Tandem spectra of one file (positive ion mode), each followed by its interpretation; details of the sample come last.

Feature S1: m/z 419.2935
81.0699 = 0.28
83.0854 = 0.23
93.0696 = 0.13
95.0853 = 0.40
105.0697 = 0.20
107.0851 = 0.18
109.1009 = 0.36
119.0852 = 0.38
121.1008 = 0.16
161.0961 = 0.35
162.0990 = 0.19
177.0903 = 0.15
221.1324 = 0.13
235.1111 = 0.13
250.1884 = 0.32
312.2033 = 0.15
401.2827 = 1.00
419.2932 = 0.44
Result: Ion formula probably C29H39O2+. This scan alone may not settle the call. Confidence 0.90. RT = 11.4 min.
Assigned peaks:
- 81.0699 = C6H9+
- 83.0854 = C6H11+
- 93.0696 = C7H9+
- 95.0853 = C7H11+
- 105.0697 = C8H9+
- 107.0851 = C8H11+
- 109.1009 = C8H13+
- 119.0852 = C9H11+
- 161.0961 = C11H13O+
- 177.0903 = C11H13O2+
- 221.1324 = C17H17+
- 235.1111 = C17H15O+
- 401.2827 = C29H37O+ (loss of H2O)
- 419.2932 = precursor

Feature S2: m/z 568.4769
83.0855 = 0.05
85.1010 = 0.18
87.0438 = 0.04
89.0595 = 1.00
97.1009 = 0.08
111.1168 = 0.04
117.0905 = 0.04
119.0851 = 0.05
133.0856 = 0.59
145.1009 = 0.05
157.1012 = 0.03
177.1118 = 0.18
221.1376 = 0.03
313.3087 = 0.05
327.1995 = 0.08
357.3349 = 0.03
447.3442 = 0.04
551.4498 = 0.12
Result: [M+NH4]+ of C30H62O8; a weak lead is CCCCCCCCCCCCCCCCOCCOCCOCCOCCOCCOCCOCCO or something close to it. Confidence 0.69. RT = 11.8 min.
Assigned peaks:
- 83.0855 = C6H11+
- 85.1010 = C6H13+
- 97.1009 = C7H13+
- 117.0905 = C6H13O2+
- 119.0851 = C9H11+
- 327.1995 = C14H31O8+
- 551.4498 = C30H63O8+ (loss of NH3)
Possible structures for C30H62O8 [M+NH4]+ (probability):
- 0.69 CCCCCCCCCCCCCCCCOCCOCCOCCOCCOCCOCCOCCO
- 0.31 none of these

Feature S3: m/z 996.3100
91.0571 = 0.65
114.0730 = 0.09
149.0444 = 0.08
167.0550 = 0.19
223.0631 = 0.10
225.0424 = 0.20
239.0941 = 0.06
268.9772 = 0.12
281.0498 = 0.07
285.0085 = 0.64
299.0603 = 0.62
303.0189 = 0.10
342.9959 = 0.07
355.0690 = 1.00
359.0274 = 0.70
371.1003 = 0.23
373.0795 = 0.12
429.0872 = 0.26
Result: Likely siloxane background ion. Confidence 0.95. RT = 12.1 min

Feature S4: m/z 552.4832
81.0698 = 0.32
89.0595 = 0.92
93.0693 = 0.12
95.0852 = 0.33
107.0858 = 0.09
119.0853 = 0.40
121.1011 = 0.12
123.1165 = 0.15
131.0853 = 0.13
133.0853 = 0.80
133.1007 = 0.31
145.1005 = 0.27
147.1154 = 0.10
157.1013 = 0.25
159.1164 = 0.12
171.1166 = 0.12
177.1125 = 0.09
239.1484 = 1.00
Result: Ion formula probably C30H66NO7+. The call may need more than this one scan. Confidence 0.74. RT = 12.1 min.
Assigned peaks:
- 81.0698 = C6H9+
- 93.0693 = C7H9+
- 95.0852 = C7H11+
- 107.0858 = C8H11+
- 119.0853 = C9H11+
- 123.1165 = C9H15+
- 131.0853 = C10H11+
- 147.1154 = C11H15+
- 157.1013 = C12H13+
- 159.1164 = C12H15+
- 171.1166 = C13H15+
- 239.1484 = C10H23O6+
Possible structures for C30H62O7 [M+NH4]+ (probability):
- 0.27 CCCCCCCCCCCCOCC(C)OCC(C)OCC(C)OCC(C)OCC(C)OCC(C)O
- 0.73 none of these

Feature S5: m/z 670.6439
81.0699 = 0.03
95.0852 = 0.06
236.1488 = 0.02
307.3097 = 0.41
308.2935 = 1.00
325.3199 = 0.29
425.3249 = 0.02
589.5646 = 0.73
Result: Ranked ion formulas (unconfirmed): C40H84N3O4+ 0.13. Small ions: 95.0852 C7H11+. RT = 12.1 min

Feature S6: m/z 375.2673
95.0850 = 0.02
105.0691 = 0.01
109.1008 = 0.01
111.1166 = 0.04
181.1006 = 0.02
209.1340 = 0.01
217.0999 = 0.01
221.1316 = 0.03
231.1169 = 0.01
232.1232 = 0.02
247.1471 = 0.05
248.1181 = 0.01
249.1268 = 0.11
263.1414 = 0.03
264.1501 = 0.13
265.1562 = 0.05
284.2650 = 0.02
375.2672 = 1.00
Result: Ion formula probably C27H35O+. Confidence 0.79. RT = 12.2 min.
Assigned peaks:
- 95.0850 = C7H11+
- 105.0691 = C8H9+
- 109.1008 = C8H13+
- 111.1166 = C8H15+
- 181.1006 = C14H13+
- 217.0999 = C17H13+
- 221.1316 = C17H17+
- 231.1169 = C18H15+
- 232.1232 = C18H16+•
- 247.1471 = C19H19+
- 249.1268 = C18H17O+
- 263.1414 = C19H19O+
- 264.1501 = C19H20O+•
- 375.2672 = precursor

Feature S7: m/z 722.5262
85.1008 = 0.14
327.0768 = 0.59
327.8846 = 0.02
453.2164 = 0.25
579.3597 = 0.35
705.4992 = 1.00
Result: Ion formula probably C45H73NO4P+. Confidence 0.51. RT = 12.2 min.
Assigned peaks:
- 85.1008 = C6H13+
- 327.0768 = C18H16O4P+
- 453.2164 = C27H34O4P+
- 579.3597 = C36H52O4P+
- 705.4992 = C45H70O4P+ (loss of NH3)
Possible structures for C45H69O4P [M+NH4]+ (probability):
- 0.20 tris(4-nonylphenyl) phosphate, CCCCCCCCCc1ccc(OP(=O)(Oc2ccc(CCCCCCCCC)cc2)Oc2ccc(CCCCCCCCC)cc2)cc1
- 0.05 tris(2-nonylphenyl) phosphate, CCCCCCCCCc1ccccc1OP(=O)(Oc1ccccc1CCCCCCCCC)Oc1ccccc1CCCCCCCCC
- 0.03 (3-nonylphenyl) bis(4-nonylphenyl) phosphate, CCCCCCCCCc1ccc(OP(=O)(Oc2ccc(CCCCCCCCC)cc2)Oc2cccc(CCCCCCCCC)c2)cc1
- 0.03 CC(C)CCCCCCc1ccc(OP(=O)(Oc2ccc(CCCCCCC(C)C)cc2)Oc2ccc(CCCCCCC(C)C)cc2)cc1 (in silico)
- 0.69 none of these

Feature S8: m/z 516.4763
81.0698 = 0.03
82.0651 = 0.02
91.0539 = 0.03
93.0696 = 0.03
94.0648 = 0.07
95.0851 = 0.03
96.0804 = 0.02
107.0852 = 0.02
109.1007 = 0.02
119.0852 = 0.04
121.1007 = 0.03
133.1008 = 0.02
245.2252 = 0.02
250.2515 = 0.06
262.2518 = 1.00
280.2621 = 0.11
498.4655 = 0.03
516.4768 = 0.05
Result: A weak lead: Cer 34:3;O2, C34H63NO3, [M+H-H2O]+. Confidence 0.54. RT = 12.2 min.
Assigned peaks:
- 94.0648 = C6H8N+
- 119.0852 = C9H11+
- 250.2515 = C17H32N+
- 262.2518 = C18H32N+
- 280.2621 = C18H34NO+
- 516.4768 = precursor

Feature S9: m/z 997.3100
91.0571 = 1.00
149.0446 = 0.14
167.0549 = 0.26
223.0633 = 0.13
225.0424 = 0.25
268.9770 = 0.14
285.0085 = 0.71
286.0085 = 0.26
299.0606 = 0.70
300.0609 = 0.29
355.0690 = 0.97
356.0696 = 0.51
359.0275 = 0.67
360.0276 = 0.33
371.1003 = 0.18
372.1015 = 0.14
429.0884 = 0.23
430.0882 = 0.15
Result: Likely siloxane background ion. Confidence 0.95. RT = 12.3 min

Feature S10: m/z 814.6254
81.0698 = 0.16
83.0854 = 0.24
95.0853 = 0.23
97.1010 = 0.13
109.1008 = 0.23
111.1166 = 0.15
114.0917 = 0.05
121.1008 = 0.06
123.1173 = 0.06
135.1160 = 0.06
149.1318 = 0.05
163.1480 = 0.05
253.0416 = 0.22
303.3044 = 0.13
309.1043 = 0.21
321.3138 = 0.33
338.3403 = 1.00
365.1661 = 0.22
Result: Small ions: 163.1480 C12H19+, 149.1318 C11H17+, 135.1160 C10H15+, 111.1166 C8H15+, 109.1008 C8H13+, 97.1010 C7H13+, 95.0853 C7H11+, 83.0854 C6H11+, 81.0698 C6H9+. RT = 12.4 min

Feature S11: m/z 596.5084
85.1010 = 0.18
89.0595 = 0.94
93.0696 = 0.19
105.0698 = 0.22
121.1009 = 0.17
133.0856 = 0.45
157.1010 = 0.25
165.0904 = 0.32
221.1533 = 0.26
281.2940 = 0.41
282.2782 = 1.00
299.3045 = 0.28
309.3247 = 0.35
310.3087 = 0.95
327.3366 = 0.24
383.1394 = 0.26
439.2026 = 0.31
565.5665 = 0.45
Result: Ion formula C32H70NO8+; adduct and structure open. This scan alone may not settle the call. Confidence 0.96. RT = 12.6 min.
Assigned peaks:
- 85.1010 = C6H13+
- 93.0696 = C7H9+
- 105.0698 = C8H9+
- 157.1010 = C12H13+
- 165.0904 = C10H13O2+
- 221.1533 = C14H21O2+
- 282.2782 = C18H36NO+
- 310.3087 = C20H40NO+

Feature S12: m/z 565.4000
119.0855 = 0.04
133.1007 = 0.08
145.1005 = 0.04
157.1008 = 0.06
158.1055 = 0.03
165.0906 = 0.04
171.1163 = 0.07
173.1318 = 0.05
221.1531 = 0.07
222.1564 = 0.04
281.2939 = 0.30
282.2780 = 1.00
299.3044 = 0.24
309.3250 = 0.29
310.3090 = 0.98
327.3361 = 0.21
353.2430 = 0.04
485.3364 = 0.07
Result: Ranked ion formulas (unconfirmed): C35H53N2O4+ 0.10. Small ions: 171.1163 C13H15+, 157.1008 C12H13+. RT = 12.7 min

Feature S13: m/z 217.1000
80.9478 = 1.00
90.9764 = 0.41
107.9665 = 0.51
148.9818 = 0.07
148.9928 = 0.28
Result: Likely inorganic or metal-containing ion. This scan alone may not settle the call. Confidence 0.77. RT = 12.9 min

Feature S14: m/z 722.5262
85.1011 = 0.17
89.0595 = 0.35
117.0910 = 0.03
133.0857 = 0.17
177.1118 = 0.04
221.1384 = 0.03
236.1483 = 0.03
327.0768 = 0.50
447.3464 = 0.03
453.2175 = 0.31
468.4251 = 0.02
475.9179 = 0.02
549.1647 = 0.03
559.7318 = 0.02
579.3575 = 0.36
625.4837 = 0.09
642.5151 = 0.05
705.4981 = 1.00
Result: Ion formula probably C45H73NO4P+. Confidence 0.51. RT = 12.9 min.
Assigned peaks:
- 85.1011 = C6H13+
- 327.0768 = C18H16O4P+
- 453.2175 = C27H34O4P+
- 579.3575 = C36H52O4P+
- 705.4981 = C45H70O4P+ (loss of NH3)
Possible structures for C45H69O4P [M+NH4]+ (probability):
- 0.20 tris(4-nonylphenyl) phosphate, CCCCCCCCCc1ccc(OP(=O)(Oc2ccc(CCCCCCCCC)cc2)Oc2ccc(CCCCCCCCC)cc2)cc1
- 0.05 tris(2-nonylphenyl) phosphate, CCCCCCCCCc1ccccc1OP(=O)(Oc1ccccc1CCCCCCCCC)Oc1ccccc1CCCCCCCCC
- 0.03 (3-nonylphenyl) bis(4-nonylphenyl) phosphate, CCCCCCCCCc1ccc(OP(=O)(Oc2ccc(CCCCCCCCC)cc2)Oc2cccc(CCCCCCCCC)c2)cc1
- 0.03 CC(C)CCCCCCc1ccc(OP(=O)(Oc2ccc(CCCCCCC(C)C)cc2)Oc2ccc(CCCCCCC(C)C)cc2)cc1 (in silico)
- 0.69 none of these

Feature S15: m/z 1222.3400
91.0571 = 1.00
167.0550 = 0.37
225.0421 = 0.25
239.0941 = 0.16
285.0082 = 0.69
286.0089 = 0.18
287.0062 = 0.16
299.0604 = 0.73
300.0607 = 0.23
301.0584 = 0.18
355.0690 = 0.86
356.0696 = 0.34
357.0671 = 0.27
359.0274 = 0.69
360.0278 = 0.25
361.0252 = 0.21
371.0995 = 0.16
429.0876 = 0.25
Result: Likely siloxane background ion. Confidence 0.95. RT = 13.0 min

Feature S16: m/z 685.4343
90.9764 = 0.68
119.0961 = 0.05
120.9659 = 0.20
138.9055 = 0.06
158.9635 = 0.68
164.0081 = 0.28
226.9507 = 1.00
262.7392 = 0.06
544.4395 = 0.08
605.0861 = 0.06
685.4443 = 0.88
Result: Ion formula probably C42H63NaO4P+. Another ion of the same compound would help confirm this. Much of the strong signal is not assigned to this ion. RT = 13.1 min

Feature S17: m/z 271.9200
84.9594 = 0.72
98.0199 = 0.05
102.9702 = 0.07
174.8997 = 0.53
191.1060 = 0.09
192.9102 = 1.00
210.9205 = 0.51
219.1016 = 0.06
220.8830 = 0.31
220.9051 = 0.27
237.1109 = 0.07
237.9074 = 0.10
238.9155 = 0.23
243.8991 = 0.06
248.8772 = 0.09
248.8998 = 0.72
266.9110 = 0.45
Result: Likely inorganic or metal-containing ion. Confidence 0.80. RT = 13.3 min
